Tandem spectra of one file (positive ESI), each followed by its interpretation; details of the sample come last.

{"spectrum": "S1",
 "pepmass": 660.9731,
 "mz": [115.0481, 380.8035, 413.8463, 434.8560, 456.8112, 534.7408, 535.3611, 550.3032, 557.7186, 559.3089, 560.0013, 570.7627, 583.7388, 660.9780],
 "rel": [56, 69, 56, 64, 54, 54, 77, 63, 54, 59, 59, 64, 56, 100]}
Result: Reads as inorganic or metal-containing ion. (p = 0.65). Elutes at 34 s.

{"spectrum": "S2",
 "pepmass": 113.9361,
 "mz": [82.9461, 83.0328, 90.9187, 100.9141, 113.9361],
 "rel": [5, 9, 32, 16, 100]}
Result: Reads as inorganic or metal-containing ion. (p = 0.80). Elutes at 35 s.

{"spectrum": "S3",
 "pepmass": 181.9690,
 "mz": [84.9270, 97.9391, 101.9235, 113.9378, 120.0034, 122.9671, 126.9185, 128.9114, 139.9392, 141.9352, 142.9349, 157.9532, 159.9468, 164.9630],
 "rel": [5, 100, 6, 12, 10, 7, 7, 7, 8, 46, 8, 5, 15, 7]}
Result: Reads as inorganic or metal-containing ion. (p = 0.65). Elutes at 59 s.

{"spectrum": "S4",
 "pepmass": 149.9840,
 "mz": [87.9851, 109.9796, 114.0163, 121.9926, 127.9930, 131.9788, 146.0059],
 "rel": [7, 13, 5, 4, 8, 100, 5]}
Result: Reads as inorganic or metal-containing ion. (p = 0.65). Elutes at 77 s.

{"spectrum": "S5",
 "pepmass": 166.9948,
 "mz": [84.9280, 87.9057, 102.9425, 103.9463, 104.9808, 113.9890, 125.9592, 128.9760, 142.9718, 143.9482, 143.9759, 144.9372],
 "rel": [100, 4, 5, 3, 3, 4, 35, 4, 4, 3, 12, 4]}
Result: Reads as inorganic or metal-containing ion. (p = 0.80). Elutes at 203 s.

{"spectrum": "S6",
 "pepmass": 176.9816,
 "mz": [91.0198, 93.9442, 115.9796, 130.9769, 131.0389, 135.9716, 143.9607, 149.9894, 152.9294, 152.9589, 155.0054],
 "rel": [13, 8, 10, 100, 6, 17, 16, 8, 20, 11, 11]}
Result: Reads as inorganic or metal-containing ion. (p = 0.65). Elutes at 207 s.

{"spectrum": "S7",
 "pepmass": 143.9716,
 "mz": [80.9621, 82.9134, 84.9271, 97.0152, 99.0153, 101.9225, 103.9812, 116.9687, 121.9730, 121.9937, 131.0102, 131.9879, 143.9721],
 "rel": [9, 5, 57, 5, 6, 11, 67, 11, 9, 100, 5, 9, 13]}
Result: Reads as inorganic or metal-containing ion. (p = 0.80). Elutes at 220 s.

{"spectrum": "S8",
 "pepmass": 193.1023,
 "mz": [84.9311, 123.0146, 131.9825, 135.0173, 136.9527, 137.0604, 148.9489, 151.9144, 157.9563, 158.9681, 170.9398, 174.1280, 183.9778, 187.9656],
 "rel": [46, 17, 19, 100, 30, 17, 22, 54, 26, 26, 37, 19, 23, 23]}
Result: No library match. No formula scored well. Elutes at 257 s.

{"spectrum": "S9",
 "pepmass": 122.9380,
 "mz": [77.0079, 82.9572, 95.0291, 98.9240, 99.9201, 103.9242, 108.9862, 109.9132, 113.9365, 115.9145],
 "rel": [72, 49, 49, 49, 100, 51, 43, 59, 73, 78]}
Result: Reads as inorganic or metal-containing ion. (p = 0.65). Elutes at 260 s.

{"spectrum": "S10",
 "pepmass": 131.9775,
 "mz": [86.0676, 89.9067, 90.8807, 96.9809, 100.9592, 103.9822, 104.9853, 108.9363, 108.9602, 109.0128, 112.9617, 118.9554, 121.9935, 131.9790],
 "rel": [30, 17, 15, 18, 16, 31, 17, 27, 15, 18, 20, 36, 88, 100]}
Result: Reads as inorganic or metal-containing ion. (p = 0.65). Elutes at 271 s.

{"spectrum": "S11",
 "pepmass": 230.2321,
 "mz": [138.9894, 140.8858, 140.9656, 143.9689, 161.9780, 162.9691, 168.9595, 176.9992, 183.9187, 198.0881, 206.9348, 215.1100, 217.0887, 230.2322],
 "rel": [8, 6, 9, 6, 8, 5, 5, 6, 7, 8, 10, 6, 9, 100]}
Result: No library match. No formula scored well. Elutes at 278 s.

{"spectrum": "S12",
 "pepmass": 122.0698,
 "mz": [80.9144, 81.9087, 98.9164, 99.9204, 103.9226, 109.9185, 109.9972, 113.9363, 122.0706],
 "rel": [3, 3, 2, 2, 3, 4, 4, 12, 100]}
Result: Reads as inorganic or metal-containing ion. A better scan would help confirm this. (p = 0.78). Elutes at 315 s.

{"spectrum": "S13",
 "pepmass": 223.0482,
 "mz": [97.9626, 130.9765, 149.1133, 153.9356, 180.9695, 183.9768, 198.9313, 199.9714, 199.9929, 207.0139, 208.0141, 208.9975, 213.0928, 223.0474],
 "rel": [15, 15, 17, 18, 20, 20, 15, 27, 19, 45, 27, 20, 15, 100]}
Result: Reads as inorganic or metal-containing ion. (p = 0.65). Elutes at 319 s.

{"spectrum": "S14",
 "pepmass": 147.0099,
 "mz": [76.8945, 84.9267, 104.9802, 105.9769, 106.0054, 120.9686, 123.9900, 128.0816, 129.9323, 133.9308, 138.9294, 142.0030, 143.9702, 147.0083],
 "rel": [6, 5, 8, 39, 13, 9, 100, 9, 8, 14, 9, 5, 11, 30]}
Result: Reads as inorganic or metal-containing ion. (p = 0.65). Elutes at 331 s.

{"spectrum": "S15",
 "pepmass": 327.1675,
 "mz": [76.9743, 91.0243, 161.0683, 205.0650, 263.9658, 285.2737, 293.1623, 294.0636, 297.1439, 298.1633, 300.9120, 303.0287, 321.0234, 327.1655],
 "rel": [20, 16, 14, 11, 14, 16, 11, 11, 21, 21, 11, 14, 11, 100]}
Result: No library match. No formula scored well. Elutes at 338 s.

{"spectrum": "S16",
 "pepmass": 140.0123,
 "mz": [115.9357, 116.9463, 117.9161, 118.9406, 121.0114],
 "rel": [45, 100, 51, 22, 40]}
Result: Reads as inorganic or metal-containing ion. (p = 0.65). Elutes at 438 s.

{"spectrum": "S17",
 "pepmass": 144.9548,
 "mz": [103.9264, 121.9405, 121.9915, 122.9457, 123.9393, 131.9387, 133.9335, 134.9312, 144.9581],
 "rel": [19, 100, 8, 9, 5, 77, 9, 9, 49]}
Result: Reads as inorganic or metal-containing ion. (p = 0.80). Elutes at 471 s.

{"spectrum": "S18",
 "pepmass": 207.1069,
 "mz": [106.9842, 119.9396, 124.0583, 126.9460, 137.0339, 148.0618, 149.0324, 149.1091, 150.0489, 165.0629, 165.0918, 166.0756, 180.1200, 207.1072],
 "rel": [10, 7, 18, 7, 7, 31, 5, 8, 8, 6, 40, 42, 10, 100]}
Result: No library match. No formula scored well. Elutes at 513 s.

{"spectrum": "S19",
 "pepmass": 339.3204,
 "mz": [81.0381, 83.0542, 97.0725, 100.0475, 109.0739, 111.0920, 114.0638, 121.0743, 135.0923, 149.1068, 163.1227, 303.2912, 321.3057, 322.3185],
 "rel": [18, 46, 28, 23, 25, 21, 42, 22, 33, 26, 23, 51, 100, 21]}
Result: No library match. No formula scored well. Elutes at 523 s.

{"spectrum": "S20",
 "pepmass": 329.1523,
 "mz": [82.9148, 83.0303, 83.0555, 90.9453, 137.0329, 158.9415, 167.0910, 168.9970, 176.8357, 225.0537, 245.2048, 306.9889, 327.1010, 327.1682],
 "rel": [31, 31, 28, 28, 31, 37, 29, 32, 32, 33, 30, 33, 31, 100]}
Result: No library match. No formula scored well. Elutes at 548 s.

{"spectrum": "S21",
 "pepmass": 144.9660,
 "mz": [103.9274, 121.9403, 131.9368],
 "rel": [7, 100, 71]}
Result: Reads as inorganic or metal-containing ion. (p = 0.80). Elutes at 560 s.

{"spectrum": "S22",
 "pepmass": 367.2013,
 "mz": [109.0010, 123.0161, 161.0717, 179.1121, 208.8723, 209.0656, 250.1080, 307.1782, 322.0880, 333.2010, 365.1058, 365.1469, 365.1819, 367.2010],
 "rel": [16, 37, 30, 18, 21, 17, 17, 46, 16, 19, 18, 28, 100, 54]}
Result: Best ion formula, uncertain: C20H28N2NaO3+. Elutes at 561 s.

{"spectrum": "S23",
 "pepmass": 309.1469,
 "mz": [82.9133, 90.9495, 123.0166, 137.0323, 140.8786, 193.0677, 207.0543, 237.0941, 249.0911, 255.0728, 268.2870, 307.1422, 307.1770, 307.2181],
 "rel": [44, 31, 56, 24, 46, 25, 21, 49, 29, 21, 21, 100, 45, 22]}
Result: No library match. No formula scored well. Elutes at 573 s.

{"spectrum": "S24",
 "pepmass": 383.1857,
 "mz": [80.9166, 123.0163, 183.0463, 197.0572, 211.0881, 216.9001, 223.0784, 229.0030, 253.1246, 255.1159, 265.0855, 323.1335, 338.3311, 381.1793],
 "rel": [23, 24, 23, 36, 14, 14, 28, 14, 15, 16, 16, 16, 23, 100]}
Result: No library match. No formula scored well. Elutes at 591 s.

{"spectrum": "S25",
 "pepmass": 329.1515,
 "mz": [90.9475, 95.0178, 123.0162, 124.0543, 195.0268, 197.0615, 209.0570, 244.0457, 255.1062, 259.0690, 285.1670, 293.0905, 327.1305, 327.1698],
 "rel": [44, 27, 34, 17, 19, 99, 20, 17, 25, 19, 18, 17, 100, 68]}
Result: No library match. No formula scored well. Elutes at 613 s.

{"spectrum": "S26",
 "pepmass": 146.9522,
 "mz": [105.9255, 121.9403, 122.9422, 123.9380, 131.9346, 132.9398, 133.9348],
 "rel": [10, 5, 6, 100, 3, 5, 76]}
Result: Reads as inorganic or metal-containing ion. (p = 0.80). Elutes at 630 s.

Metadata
MS platform: maXis
Run details: run type: blank
Project: 20200205 FecalKit LCMS Evaluation
Tags: fecal, swabs
